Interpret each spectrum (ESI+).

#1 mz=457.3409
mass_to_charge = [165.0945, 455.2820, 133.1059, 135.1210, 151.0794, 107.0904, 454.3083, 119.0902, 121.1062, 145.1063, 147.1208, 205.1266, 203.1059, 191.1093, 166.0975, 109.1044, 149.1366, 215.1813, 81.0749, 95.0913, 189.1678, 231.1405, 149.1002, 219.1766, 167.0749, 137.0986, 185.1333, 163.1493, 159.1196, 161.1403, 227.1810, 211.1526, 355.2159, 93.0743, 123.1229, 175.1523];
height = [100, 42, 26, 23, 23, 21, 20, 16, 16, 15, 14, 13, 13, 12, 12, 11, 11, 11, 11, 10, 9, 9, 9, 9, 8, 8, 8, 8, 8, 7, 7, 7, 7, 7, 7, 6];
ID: No formula scored well. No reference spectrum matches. Retention time: 420 s.

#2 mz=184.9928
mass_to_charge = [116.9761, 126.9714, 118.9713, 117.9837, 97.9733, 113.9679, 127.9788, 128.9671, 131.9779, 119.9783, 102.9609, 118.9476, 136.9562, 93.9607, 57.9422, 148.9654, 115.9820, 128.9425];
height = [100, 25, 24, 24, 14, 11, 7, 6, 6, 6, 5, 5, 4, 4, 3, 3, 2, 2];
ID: Reads as inorganic or metal-containing ion. Retention time: 746 s.

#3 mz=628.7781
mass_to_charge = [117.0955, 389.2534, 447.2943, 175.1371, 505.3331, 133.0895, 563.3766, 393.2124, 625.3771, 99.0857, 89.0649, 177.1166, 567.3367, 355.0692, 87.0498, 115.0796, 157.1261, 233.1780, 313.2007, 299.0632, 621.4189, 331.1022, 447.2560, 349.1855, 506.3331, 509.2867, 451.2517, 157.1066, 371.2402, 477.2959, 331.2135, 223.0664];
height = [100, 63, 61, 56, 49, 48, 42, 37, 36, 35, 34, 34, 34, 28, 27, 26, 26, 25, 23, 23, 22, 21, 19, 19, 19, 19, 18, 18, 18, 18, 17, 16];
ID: Reads as siloxane background ion. This scan alone may not settle the call. Retention time: 542 s.

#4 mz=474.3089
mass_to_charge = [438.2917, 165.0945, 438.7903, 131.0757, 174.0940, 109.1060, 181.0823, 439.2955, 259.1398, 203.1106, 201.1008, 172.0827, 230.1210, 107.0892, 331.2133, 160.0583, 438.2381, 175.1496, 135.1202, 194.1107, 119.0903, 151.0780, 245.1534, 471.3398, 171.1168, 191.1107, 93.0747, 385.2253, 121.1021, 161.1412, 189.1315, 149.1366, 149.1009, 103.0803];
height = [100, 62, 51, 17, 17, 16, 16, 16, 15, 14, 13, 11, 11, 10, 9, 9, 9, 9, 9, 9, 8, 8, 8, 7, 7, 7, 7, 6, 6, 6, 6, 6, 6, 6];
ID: No formula scored well. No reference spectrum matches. Retention time: 429 s.

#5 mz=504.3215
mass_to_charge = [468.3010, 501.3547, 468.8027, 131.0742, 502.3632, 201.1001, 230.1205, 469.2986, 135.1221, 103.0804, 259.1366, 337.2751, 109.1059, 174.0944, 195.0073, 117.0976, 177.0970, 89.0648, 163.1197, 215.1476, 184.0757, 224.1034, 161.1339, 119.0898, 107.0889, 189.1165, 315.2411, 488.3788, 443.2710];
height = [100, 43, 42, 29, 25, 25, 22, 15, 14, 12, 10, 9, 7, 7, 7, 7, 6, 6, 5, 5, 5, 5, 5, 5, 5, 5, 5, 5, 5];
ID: Mass differences fit 2 H2O to 468.3010. No formula scored well. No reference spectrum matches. Retention time: 397 s.

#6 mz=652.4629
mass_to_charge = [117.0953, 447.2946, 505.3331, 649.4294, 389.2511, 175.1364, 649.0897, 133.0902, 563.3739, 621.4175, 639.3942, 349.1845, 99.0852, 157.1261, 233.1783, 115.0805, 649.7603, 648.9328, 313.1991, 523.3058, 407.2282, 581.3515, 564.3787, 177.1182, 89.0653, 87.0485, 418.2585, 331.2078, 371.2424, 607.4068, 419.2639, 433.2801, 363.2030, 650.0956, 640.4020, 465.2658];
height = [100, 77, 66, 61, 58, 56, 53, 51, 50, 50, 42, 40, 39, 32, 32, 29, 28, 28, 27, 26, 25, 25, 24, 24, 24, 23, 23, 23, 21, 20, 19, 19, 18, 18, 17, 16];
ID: Mass differences fit CH5N to 621.4175, C2H7N to 607.4068. No formula scored well. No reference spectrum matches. Retention time: 566 s.

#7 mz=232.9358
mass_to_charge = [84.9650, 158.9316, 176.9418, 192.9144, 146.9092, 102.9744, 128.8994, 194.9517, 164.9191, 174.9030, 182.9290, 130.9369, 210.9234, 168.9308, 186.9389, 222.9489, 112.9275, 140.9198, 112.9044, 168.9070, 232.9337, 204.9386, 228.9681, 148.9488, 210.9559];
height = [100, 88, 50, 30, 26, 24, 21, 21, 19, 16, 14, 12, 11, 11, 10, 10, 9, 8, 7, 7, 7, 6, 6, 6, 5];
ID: Reads as inorganic or metal-containing ion. Retention time: 750 s.

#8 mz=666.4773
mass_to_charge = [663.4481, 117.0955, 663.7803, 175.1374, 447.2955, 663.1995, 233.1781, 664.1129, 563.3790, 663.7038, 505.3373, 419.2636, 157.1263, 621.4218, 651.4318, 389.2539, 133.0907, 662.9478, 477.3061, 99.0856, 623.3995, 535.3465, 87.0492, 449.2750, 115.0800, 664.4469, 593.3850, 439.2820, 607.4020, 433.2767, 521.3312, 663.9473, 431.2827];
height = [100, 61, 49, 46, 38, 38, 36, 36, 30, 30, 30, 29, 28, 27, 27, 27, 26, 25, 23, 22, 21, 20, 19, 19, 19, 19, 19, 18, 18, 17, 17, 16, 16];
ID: Mass differences fit C2H7N to 621.4218, C3H9N to 607.4020. No formula scored well. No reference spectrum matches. Retention time: 602 s.

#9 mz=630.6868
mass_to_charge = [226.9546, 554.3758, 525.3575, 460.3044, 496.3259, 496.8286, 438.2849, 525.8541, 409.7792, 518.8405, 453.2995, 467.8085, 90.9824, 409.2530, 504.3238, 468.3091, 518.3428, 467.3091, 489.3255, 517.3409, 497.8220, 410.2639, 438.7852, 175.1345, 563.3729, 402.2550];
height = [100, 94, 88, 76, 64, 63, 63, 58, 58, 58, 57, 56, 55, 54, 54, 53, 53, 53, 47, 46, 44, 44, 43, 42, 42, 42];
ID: Reads as inorganic or metal-containing ion. This scan alone may not settle the call. Retention time: 696 s.

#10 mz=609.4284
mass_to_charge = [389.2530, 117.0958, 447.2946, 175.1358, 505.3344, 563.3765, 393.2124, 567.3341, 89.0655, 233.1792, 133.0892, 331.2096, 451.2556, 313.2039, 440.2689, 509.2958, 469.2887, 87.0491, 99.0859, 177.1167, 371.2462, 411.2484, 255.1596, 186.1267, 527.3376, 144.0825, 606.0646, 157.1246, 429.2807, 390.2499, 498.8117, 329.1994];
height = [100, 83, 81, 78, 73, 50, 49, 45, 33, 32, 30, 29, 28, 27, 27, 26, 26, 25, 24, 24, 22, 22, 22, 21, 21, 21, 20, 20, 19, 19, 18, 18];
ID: No formula scored well. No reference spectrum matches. Retention time: 535 s.

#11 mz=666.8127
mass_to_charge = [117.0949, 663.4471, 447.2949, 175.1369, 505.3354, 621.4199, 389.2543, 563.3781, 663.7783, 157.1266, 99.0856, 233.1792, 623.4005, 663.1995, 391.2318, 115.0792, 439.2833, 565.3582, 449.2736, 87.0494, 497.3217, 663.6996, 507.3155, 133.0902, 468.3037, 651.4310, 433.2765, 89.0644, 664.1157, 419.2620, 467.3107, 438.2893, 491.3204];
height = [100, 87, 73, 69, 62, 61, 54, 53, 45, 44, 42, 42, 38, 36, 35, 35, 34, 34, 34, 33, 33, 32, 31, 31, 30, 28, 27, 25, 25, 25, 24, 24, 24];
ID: Reads as inorganic or metal-containing ion. This scan alone may not settle the call. Retention time: 603 s.

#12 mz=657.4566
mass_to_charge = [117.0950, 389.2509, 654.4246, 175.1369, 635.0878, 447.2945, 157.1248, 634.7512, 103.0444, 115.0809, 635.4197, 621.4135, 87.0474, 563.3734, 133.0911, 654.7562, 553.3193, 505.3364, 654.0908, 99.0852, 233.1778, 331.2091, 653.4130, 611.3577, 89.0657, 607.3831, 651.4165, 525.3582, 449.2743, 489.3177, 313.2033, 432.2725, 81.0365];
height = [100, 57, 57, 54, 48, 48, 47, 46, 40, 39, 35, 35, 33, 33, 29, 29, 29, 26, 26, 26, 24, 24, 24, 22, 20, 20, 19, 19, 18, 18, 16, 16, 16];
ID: Best ion formula, uncertain: C34H66NaO10+. This spectrum alone may not be enough to confirm it. Some main peaks are unassigned, so the spectrum may be mixed. Retention time: 556 s.

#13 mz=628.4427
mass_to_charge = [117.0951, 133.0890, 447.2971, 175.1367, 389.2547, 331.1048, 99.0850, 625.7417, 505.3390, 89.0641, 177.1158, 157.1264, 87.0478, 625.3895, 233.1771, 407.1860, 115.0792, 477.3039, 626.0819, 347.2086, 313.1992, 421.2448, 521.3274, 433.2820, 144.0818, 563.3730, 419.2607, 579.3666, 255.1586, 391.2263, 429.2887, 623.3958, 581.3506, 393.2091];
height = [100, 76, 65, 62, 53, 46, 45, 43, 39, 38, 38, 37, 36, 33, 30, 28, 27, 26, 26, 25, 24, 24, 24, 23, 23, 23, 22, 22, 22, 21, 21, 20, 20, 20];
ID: Reads as siloxane background ion. This scan alone may not settle the call. Retention time: 541 s.

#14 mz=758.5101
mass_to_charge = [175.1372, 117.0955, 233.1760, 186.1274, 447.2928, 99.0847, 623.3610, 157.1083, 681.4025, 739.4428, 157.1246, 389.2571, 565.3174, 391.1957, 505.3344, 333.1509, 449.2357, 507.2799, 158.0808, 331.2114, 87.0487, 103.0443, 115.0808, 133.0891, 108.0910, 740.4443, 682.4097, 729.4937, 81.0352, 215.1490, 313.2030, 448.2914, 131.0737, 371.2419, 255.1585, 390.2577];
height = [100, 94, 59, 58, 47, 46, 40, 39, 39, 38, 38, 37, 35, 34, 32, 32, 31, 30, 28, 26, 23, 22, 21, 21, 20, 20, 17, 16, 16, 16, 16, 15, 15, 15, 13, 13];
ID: No formula scored well. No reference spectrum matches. Retention time: 502 s.

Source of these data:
Sample origin: Mus musculus
Instrument: impact
Infection phase: post
Material: feces
Health: Chagas disease (infected)
Latitude and longitude as deposited: 32.84 N, 117.26 W
Time: day 3 post-infection
Treatment: Trypanosoma cruzi infection (CL+Luc)
Method: LC-MS C18 positive ESI, maXis Impact
Extract: 50% methanol
